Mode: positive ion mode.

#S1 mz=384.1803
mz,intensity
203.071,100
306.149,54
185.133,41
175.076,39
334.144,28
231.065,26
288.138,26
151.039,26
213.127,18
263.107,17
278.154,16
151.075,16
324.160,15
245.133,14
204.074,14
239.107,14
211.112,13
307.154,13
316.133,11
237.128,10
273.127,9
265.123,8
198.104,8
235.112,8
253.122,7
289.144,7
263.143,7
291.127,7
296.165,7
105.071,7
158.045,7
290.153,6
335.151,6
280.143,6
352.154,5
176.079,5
C22H26NO5+; most likely C22H25NO5 as [M+H]+. No structure assigned. Confidence 0.79. Retention 9.7 min.
Peak assignments: 352.154 C21H22NO4+; 334.144 C21H20NO3+; 324.160 C20H22NO3+; 316.133 C21H18NO2+; 306.149 C20H20NO2+; 296.165 C19H22NO2+; 290.153 C20H20NO+; 288.138 C20H18NO+; 278.154 C19H20NO+; 273.127 C20H17O+; 265.123 C18H17O2+; 263.143 C19H19O+; 263.107 C18H15O2+; 253.122 C17H17O2+; 245.133 C19H17+; 239.107 C16H15O2+; 237.128 C17H17O+; 235.112 C17H15O+; 231.065 C13H11O4+; 213.127 C15H17O+; 211.112 C15H15O+; 203.071 C12H11O3+; 185.133 C14H17+; 175.076 C11H11O2+; 158.045 C6H8NO4+; 151.075 C9H11O2+; 151.039 C8H7O3+; 105.071 C8H9+

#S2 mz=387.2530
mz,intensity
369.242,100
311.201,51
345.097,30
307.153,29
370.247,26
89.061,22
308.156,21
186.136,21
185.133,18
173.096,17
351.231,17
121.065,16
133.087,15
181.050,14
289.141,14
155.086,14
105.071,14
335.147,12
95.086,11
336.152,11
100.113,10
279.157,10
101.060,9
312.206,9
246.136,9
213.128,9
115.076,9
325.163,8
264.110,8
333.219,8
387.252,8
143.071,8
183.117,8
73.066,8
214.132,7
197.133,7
C24H35O4+; most likely C24H34O4 as [M+H]+. No structure assigned. Confidence 0.78. Retention 9.7 min.
Structure candidates for C24H34O4 [M+H]+, most likely first: 12alpha-hydroxy-3-oxochola-4,6-dien-24-oate, CC(CCC(=O)O)C1CCC2C3C=CC4=CC(=O)CCC4(C)C3CC(O)C12C, p=0.20; 1,7-Dioxo-5beta-chol-2-en-24-oic acid, CC(CCC(=O)O)C1CCC2C3C(=O)CC4CC=CC(=O)C4(C)C3CCC12C, p=0.04; 3,12-Dioxo-5beta-chol-14-en-24-oic Acid, CC(CCC(=O)O)C1CC=C2C3CCC4CC(=O)CCC4(C)C3CC(=O)C21C, p=0.04; not listed, p=0.72
Peak assignments: 387.252 C24H35O4+ precursor; 369.242 C24H33O3+; 351.231 C24H31O2+; 311.201 C21H27O2+; 213.128 C15H17O+; 197.133 C15H17+; 185.133 C14H17+; 183.117 C14H15+; 181.050 C9H9O4+; 173.096 C12H13O+; 155.086 C12H11+; 143.071 C7H11O3+; 121.065 C8H9O+; 115.076 C6H11O2+; 105.071 C8H9+; 101.060 C5H9O2+; 95.086 C7H11+; 73.066 C4H9O+

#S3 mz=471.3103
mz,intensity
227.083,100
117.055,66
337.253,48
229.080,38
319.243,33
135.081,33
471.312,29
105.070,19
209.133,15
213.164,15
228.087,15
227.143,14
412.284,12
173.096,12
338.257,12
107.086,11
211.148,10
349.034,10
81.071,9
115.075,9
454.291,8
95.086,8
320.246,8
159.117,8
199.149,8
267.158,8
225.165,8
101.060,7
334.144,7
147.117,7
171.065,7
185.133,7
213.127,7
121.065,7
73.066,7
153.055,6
Ion formula probably C29H43O5+. Confidence 0.65. Retention 9.7 min.
Peak assignments: 471.312 C29H43O5+ precursor; 337.253 C24H33O+; 319.243 C24H31+; 227.143 C16H19O+; 225.165 C17H21+; 213.164 C16H21+; 213.127 C15H17O+; 211.148 C16H19+; 209.133 C16H17+; 199.149 C15H19+; 185.133 C14H17+; 173.096 C12H13O+; 171.065 C8H11O4+; 159.117 C12H15+; 153.055 C8H9O3+; 147.117 C11H15+; 135.081 C9H11O+; 121.065 C8H9O+; 117.055 C5H9O3+; 115.075 C6H11O2+; 107.086 C8H11+; 105.070 C8H9+; 101.060 C5H9O2+; 95.086 C7H11+; 81.071 C6H9+; 73.066 C4H9O+

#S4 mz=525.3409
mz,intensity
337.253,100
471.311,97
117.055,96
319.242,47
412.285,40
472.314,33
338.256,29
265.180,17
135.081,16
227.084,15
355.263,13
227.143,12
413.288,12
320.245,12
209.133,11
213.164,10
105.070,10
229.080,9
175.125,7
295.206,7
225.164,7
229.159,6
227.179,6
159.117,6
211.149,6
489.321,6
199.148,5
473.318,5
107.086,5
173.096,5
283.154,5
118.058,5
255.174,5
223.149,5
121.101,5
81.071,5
Composition C29H49O8+; not identified further. This ion alone may not settle the call. Confidence 0.94. Retention 9.7 min.
Peak assignments: 489.321 C29H45O6+; 471.311 C29H43O5+; 412.285 C23H40O6+•; 283.154 C15H23O5+; 265.180 C16H25O3+; 255.174 C18H23O+; 229.159 C16H21O+; 227.179 C17H23+; 227.143 C16H19O+; 225.164 C17H21+; 223.149 C17H19+; 213.164 C16H21+; 211.149 C16H19+; 209.133 C16H17+; 199.148 C15H19+; 173.096 C12H13O+; 159.117 C12H15+; 135.081 C9H11O+; 121.101 C9H13+; 117.055 C5H9O3+; 107.086 C8H11+; 105.070 C8H9+; 81.071 C6H9+

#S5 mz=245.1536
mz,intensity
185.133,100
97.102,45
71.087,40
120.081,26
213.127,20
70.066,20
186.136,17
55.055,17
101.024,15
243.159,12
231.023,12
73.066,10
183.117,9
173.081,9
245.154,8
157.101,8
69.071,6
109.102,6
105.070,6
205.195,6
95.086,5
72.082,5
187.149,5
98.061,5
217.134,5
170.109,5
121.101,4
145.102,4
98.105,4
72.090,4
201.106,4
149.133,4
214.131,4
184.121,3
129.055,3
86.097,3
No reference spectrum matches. No formula scored well. Mass differences fit CH4O to 213.127, C2H4O2 to 185.133. Fragments with one fitting formula: 157.101 C12H13+, 109.102 C8H13+, 105.070 C8H9+, 97.102 C7H13+, 95.086 C7H11+, 73.066 C4H9O+, 72.082 C4H10N+, 71.087 C5H11+, 70.066 C4H8N+, 69.071 C5H9+, 55.055 C4H7+. Often a marker: 70.066 (proline immonium); isomers are possible. Retention 9.7 min.

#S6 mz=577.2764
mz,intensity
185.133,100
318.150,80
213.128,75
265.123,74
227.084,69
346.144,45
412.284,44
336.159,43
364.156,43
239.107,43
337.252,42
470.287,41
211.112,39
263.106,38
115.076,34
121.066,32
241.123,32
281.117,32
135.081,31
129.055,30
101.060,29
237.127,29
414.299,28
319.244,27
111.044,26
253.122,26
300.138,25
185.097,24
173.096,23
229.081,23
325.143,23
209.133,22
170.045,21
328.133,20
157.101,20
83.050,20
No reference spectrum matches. No formula scored well. Fragments with one fitting formula: 157.101 C12H13+, 135.081 C9H11O+, 129.055 C6H9O3+, 121.066 C8H9O+, 115.076 C6H11O2+, 83.050 C5H7O+. Retention 9.8 min.

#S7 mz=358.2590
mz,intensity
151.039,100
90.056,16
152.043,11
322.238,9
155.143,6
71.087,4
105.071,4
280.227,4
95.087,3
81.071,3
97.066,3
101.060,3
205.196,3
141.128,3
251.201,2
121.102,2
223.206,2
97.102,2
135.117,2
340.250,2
Ion formula probably C19H36NO5+. Confidence 0.85. Retention 9.7 min.
Peak assignments: 322.238 C19H32NO3+; 155.143 C10H19O+; 151.039 C8H7O3+; 90.056 C3H8NO2+; 71.087 C5H11+

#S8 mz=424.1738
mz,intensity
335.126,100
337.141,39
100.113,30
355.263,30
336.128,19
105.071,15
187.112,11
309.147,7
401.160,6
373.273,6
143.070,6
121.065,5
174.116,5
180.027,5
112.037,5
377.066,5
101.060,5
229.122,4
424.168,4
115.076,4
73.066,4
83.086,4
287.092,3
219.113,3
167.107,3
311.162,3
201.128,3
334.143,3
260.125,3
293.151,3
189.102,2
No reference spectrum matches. No formula scored well. Fragments with one fitting formula: 121.065 C8H9O+, 105.071 C8H9+, 100.113 C6H14N+. Retention 9.7 min.

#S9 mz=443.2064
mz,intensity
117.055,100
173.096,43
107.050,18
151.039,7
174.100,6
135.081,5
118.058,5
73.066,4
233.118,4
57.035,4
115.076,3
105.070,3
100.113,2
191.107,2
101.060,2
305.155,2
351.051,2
Ion formula probably C25H31O7+. Confidence 0.61. Retention 9.6 min.
Structure candidates, most likely first: CC(=O)OCC(COc1ccc(C(C)(C)c2ccc(OCC3CO3)cc2)cc1)OC(C)=O as [M+H]+, p=0.20; CC(=O)OCC(O)COc1ccc(C(C)(C)c2ccc(OCC(O)COC(C)=O)cc2)cc1 as [M+H-H2O]+, p=0.11; CC(=O)OCC(O)COc1ccc(C(C)(C)c2ccc(OCC(CO)OC(C)=O)cc2)cc1 as [M+H-H2O]+, p=0.08; not listed, p=0.61
Peak assignments: 173.096 C12H13O+; 151.039 C8H7O3+; 135.081 C9H11O+; 117.055 C5H9O3+; 107.050 C7H7O+; 73.066 C4H9O+

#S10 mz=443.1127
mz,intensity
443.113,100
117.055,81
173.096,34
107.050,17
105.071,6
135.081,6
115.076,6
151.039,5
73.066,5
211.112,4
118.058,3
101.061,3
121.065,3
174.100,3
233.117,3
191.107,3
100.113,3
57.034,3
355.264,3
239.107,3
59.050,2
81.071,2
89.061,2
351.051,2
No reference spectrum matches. Ranked ion formulas (unconfirmed): C26H19O7+ 0.69; C18H23N2O9S+ 0.17. Assuming C26H19O7+: main product ions: 151.039 C8H7O3+, 107.050 C7H7O+, 105.071 C8H9+. Retention 9.7 min.

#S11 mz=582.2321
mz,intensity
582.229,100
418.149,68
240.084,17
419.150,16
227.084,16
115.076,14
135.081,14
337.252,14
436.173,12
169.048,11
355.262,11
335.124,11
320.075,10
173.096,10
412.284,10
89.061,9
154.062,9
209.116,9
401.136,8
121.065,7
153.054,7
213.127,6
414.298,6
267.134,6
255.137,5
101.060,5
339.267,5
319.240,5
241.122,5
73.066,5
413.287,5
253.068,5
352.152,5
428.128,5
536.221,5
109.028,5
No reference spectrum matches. Ranked ion formulas (unconfirmed): C29H37NNaO10+ 0.09. Fragments with one fitting formula: 101.060 C5H9O2+, 89.061 C4H9O2+, 73.066 C4H9O+. Retention 9.8 min.

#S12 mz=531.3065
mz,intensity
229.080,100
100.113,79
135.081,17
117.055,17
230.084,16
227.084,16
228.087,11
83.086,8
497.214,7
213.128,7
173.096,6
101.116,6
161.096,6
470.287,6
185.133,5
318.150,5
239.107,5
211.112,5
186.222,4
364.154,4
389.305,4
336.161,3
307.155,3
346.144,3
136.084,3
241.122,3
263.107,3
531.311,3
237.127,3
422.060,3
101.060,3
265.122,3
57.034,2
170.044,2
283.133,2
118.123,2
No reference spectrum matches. No formula scored well. Fragments with one fitting formula: 117.055 C5H9O3+, 100.113 C6H14N+, 83.086 C6H11+. Retention 9.6 min.

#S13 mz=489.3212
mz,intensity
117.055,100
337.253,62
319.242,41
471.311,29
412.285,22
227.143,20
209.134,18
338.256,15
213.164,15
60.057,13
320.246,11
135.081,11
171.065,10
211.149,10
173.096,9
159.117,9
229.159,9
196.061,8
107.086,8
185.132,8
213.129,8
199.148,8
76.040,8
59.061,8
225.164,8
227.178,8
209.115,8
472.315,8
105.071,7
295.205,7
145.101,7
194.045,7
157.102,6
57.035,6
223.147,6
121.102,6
C29H45O6+; most likely C29H48O8 as [M+H-2H2O]+. No structure assigned. Confidence 0.71. Retention 9.7 min.
Peak assignments: 471.311 C29H43O5+; 412.285 C23H40O6+•; 337.253 C24H33O+; 295.205 C21H27O+; 229.159 C16H21O+; 227.143 C16H19O+; 225.164 C17H21+; 213.164 C16H21+; 213.129 C15H17O+; 211.149 C16H19+; 209.134 C16H17+; 199.148 C15H19+; 185.132 C14H17+; 173.096 C12H13O+; 171.065 C8H11O4+; 159.117 C12H15+; 157.102 C12H13+; 145.101 C11H13+; 135.081 C9H11O+; 121.102 C9H13+; 117.055 C5H9O3+; 107.086 C8H11+; 105.071 C8H9+; 57.035 C3H5O+

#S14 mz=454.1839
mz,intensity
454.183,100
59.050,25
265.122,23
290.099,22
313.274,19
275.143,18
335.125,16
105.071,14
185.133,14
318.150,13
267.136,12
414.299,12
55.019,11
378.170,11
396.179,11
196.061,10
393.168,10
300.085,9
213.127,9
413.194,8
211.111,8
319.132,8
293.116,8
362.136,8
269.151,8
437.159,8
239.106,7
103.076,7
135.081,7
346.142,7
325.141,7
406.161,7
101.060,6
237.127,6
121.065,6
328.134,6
Ion formula probably C23H29NNaO7+. This ion alone may not settle the call. Confidence 0.63. Retention 9.8 min.
Peak assignments: 454.183 C23H29NNaO7+ precursor; 437.159 C23H26NaO7+; 396.179 C21H27NNaO5+; 393.168 C22H26NaO5+; 362.136 C20H21NNaO4+; 346.142 C20H21NNaO3+; 335.125 C19H20NaO4+; 328.134 C22H18NO2+; 325.141 C18H22NaO4+; 318.150 C21H20NO2+; 300.085 C14H15NNaO5+; 293.116 C17H18NaO3+; 290.099 C13H17NNaO5+; 269.151 C16H22NaO2+; 267.136 C16H20NaO2+; 213.127 C15H17O+; 211.111 C15H15O+; 196.061 C9H10NO4+; 185.133 C14H17+; 135.081 C9H11O+; 121.065 C8H9O+; 105.071 C8H9+; 103.076 C5H11O2+; 101.060 C5H9O2+; 59.050 C3H7O+

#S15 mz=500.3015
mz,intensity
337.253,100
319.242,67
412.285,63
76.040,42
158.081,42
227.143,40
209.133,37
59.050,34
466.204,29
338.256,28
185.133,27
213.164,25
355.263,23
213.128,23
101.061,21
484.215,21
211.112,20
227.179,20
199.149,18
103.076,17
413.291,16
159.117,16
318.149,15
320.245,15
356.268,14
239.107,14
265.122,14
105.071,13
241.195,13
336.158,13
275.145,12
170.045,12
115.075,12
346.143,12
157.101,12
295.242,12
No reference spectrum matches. Ranked ion formulas (unconfirmed): C29H42NO6+ 0.47; C26H46NO6S+ 0.12. Fragments with one fitting formula: 159.117 C12H15+, 157.101 C12H13+, 105.071 C8H9+, 103.076 C5H11O2+, 101.061 C5H9O2+, 76.040 C2H6NO2+, 59.050 C3H7O+. Retention 9.8 min.

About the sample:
Organism or sample type: Fusarium fujikuroi
MS platform: Q Exactive
This injection: treatment: unconditioned medium control; medium: low-nitrogen ICI medium (6 mM NH4NO3); material: culture extract
Study: Fusarium
